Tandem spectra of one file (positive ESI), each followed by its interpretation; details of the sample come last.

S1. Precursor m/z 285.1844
strong (>30%): 85.0288 [C4H5O2+] 268.2627 285.1844 [C19H25O2+ precursor]
medium (5-30%): 67.0548 [C5H7+] 79.0547 [C6H7+] 81.0704 [C6H9+] 91.0546 [C7H7+] 93.0701 [C7H9+] 95.0858 [C7H11+] 105.0701 [C8H9+] 117.0700 [C9H9+] 119.0856 [C9H11+] 129.0699 [C10H9+] 131.0855 [C10H11+] 133.1011 [C10H13+] 143.0854 [C11H11+] 145.1010 [C11H13+] 155.0854 [C12H11+] 157.1009 [C12H13+] 169.1011 [C13H13+] 171.1166 [C13H15+] 225.1635 [C17H21+ loss of C2H4O2]
Which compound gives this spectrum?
Composition C19H25O2+; not identified further. Estimated probability 1.00. It comes off at 2.8 min.

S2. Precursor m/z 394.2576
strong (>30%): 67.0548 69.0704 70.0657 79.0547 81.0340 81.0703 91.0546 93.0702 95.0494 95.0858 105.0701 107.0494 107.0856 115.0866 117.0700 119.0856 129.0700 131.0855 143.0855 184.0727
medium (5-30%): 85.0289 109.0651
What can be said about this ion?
Formula candidates: C22H36NO5+ 0.84. Under C22H36NO5+: assigned ions: 143.0855 C11H11+, 131.0855 C10H11+, 129.0700 C10H9+, 119.0856 C9H11+, 117.0700 C9H9+, 109.0651 C7H9O+, 107.0856 C8H11+, 107.0494 C7H7O+, 105.0701 C8H9+, 95.0858 C7H11+, 95.0494 C6H7O+, 93.0702 C7H9+, 91.0546 C7H7+, 85.0289 C4H5O2+, 81.0703 C6H9+, 81.0340 C5H5O+, 79.0547 C6H7+, 70.0657 C4H8N+, 69.0704 C5H9+, 67.0548 C5H7+. It comes off at 2.8 min.

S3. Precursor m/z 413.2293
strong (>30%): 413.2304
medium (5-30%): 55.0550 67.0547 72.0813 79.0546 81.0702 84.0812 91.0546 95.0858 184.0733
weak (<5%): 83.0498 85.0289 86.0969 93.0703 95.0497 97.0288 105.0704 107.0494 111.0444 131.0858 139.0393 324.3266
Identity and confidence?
Fragments with one fitting formula: 139.0393 C7H7O3+, 131.0858 C10H11+, 111.0444 C6H7O2+, 107.0494 C7H7O+, 105.0704 C8H9+, 97.0288 C5H5O2+, 95.0858 C7H11+, 95.0497 C6H7O+, 93.0703 C7H9+, 91.0546 C7H7+, 86.0969 C5H12N+, 85.0289 C4H5O2+, 84.0812 C5H10N+, 83.0498 C5H7O+, 81.0702 C6H9+, 79.0546 C6H7+, 72.0813 C4H10N+, 67.0547 C5H7+, 55.0550 C4H7+. Formula candidates: C20H33N2O7+ 0.08. It comes off at 2.8 min.

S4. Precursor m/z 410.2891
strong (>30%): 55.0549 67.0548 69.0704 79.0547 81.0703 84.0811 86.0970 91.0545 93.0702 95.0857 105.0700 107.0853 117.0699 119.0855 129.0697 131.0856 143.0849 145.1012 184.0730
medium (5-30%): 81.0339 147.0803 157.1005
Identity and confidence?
Fragments with one fitting formula: 145.1012 C11H13+, 143.0849 C11H11+, 131.0856 C10H11+, 129.0697 C10H9+, 119.0855 C9H11+, 117.0699 C9H9+, 107.0853 C8H11+, 105.0700 C8H9+, 95.0857 C7H11+, 93.0702 C7H9+, 91.0545 C7H7+, 86.0970 C5H12N+, 84.0811 C5H10N+, 81.0703 C6H9+, 81.0339 C5H5O+, 79.0547 C6H7+, 69.0704 C5H9+, 67.0548 C5H7+, 55.0549 C4H7+. It comes off at 2.8 min.

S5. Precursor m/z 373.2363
strong (>30%): 57.0706 [C4H9+] 67.0548 [C5H7+] 79.0547 [C6H7+] 81.0703 [C6H9+] 85.0289 [C4H5O2+] 91.0545 [C7H7+] 93.0702 [C7H9+] 105.0701 [C8H9+] 117.0697 [C9H9+] 119.0855 [C9H11+] 131.0854 [C10H11+] 133.1012 [C10H13+] 179.0524 343.1716 358.1955
medium (5-30%): 95.0857 [C7H11+] 107.0857 [C8H11+] 109.0651 [C7H9O+] 129.0699 [C10H9+] 143.0852 [C11H11+] 145.1009 [C11H13+] 211.0785
Identity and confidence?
Ion C23H33O4+, likely [M+H]+ of C23H32O4; structure open. Estimated probability 0.82. It comes off at 2.8 min.

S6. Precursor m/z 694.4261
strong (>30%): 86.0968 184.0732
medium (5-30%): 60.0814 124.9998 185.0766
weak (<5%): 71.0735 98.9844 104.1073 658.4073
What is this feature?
Fragments with one fitting formula: 86.0968 C5H12N+, 60.0814 C3H10N+. It comes off at 3.0 min.

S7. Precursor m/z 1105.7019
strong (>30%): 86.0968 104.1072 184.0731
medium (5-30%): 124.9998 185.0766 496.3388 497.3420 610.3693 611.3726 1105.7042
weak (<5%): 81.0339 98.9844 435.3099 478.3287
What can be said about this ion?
Fragments with one fitting formula: 104.1072 C5H14NO+, 86.0968 C5H12N+. It comes off at 3.0 min.

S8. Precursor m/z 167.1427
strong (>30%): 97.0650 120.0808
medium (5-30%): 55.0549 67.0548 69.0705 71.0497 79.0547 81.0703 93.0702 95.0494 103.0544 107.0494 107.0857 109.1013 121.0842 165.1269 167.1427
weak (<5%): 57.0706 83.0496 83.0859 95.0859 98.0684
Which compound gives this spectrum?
Fragments with one fitting formula: 109.1013 C8H13+, 107.0857 C8H11+, 97.0650 C6H9O+, 95.0494 C6H7O+, 93.0702 C7H9+, 81.0703 C6H9+, 79.0547 C6H7+, 71.0497 C4H7O+, 69.0705 C5H9+, 67.0548 C5H7+, 55.0549 C4H7+. It comes off at 3.0 min.

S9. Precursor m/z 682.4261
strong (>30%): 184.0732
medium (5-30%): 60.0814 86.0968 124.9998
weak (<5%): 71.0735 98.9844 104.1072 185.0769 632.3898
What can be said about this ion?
Fragments with one fitting formula: 86.0968 C5H12N+, 60.0814 C3H10N+. It comes off at 3.0 min.

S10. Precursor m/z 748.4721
strong (>30%): 86.0968 [C5H12N+] 184.0731 [C5H15NO4P+]
medium (5-30%): 60.0814 [C3H10N+] 124.9998 [C2H6O4P+]
weak (<5%): 71.0734 98.9844 104.1072 185.0767 698.4373
Best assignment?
A weak lead: PC 30:3;O3, C38H70NO11P, [M+H]+. Estimated probability 0.62. It comes off at 3.1 min.

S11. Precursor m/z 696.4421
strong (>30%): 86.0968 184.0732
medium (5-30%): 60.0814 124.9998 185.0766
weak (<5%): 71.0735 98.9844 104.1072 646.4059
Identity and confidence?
Fragments with one fitting formula: 86.0968 C5H12N+, 60.0814 C3H10N+. It comes off at 3.1 min.

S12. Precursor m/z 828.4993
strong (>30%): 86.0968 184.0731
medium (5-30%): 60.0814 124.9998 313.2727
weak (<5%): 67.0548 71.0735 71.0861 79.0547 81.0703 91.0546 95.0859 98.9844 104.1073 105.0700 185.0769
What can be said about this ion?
Fragments with one fitting formula: 86.0968 C5H12N+, 60.0814 C3H10N+. It comes off at 3.1 min.

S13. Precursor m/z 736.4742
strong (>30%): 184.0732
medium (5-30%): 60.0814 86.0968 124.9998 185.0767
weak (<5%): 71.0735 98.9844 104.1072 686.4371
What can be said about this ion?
Fragments with one fitting formula: 86.0968 C5H12N+, 60.0814 C3H10N+. It comes off at 3.1 min.

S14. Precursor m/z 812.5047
strong (>30%): 86.0968 [C5H12N+] 184.0732
medium (5-30%): 60.0814 [C3H10N+] 124.9998 185.0767
weak (<5%): 71.0735 98.9845 104.1072
Identity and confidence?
Ion formula probably C41H76NNaO11P+. This ion alone may not settle the call. Estimated probability 0.71. It comes off at 3.1 min.

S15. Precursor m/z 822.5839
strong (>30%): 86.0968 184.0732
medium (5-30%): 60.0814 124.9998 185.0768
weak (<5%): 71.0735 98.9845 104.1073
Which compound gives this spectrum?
Fragments with one fitting formula: 86.0968 C5H12N+, 60.0814 C3H10N+. It comes off at 3.2 min.

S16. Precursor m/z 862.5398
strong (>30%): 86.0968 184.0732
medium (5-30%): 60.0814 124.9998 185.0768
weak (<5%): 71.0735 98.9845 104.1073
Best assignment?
Fragments with one fitting formula: 86.0968 C5H12N+, 60.0814 C3H10N+. It comes off at 3.3 min.

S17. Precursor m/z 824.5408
strong (>30%): 86.0968 [C5H12N+] 184.0731 [C5H15NO4P+]
medium (5-30%): 60.0814 [C3H10N+] 124.9998 [C2H6O4P+] 185.0766
weak (<5%): 71.0735 87.1001 98.9844 104.1072
What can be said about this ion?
Ion formula probably C45H79NO10P+. It comes off at 3.3 min.

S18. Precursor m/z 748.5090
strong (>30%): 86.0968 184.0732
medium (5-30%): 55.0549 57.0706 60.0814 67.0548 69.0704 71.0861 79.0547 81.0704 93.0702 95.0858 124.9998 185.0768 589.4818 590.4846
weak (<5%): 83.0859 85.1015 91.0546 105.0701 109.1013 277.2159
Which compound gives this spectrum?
Fragments with one fitting formula: 95.0858 C7H11+, 93.0702 C7H9+, 86.0968 C5H12N+, 81.0704 C6H9+, 79.0547 C6H7+, 71.0861 C5H11+, 69.0704 C5H9+, 67.0548 C5H7+, 60.0814 C3H10N+, 57.0706 C4H9+, 55.0549 C4H7+. Formula candidates: C39H75NO10P+ 0.33. It comes off at 3.3 min.

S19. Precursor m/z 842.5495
strong (>30%): 86.0968 [C5H12N+] 184.0731
medium (5-30%): 60.0814 [C3H10N+] 124.9998 185.0768
weak (<5%): 71.0735 87.1001 98.9845 104.1072 186.0774
Annotation?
Ion formula probably C43H82NNaO11P+. This ion alone may not settle the call. Estimated probability 0.82. It comes off at 3.3 min.

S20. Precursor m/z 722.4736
strong (>30%): 184.0732 [C5H15NO4P+]
medium (5-30%): 57.0706 [C4H9+] 60.0814 [C3H10N+] 67.0548 [C5H7+] 71.0861 [C5H11+] 79.0547 [C6H7+] 81.0703 [C6H9+] 86.0968 [C5H12N+] 91.0546 [C7H7+] 93.0703 [C7H9+] 95.0858 [C7H11+] 105.0701 [C8H9+] 117.0700 [C9H9+] 119.0856 [C9H11+] 124.9998 [C2H6O4P+] 129.0699 [C10H9+] 131.0855 [C10H11+] 185.0771 227.1792 [C17H23+] 313.2730 [C19H37O3+] 581.4559 582.4591
What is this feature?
Ion formula probably C40H69NO8P+. Class: Glycerophospholipids. Estimated probability 0.86. It comes off at 3.4 min.

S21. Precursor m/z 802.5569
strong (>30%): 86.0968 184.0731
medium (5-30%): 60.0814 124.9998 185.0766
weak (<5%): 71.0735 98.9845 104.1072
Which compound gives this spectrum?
Fragments with one fitting formula: 86.0968 C5H12N+, 60.0814 C3H10N+. It comes off at 3.4 min.

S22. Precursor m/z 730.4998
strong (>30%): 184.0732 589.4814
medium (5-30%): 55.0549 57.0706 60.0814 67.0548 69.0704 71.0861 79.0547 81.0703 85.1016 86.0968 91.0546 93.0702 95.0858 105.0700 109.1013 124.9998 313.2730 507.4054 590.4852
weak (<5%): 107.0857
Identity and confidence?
Precursor loses C2H8NO4P to 589.4814. Formula candidates: C39H73NO9P+ 0.74. Top candidate: [M+H]+ of C39H72NO9P. Under C39H73NO9P+: fragment formulas: 589.4814 C37H65O5+, 507.4054 C31H55O5+, 313.2730 C19H37O3+, 184.0732 C5H15NO4P+, 124.9998 C2H6O4P+, 109.1013 C8H13+, 107.0857 C8H11+, 105.0700 C8H9+, 95.0858 C7H11+, 93.0702 C7H9+, 91.0546 C7H7+, 86.0968 C5H12N+, 85.1016 C6H13+, 81.0703 C6H9+, 79.0547 C6H7+, 71.0861 C5H11+, 69.0704 C5H9+, 67.0548 C5H7+, 60.0814 C3H10N+, 57.0706 C4H9+, 55.0549 C4H7+. It comes off at 3.4 min.

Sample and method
Sample origin: Mus musculus
Acquired on: Q Exactive Plus
Method: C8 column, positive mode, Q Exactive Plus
Strain: C3H/HeJ
Time: 17 days after infection
Health: acute Chagas disease
Material: liver
Treatment: infected, benznidazole
Data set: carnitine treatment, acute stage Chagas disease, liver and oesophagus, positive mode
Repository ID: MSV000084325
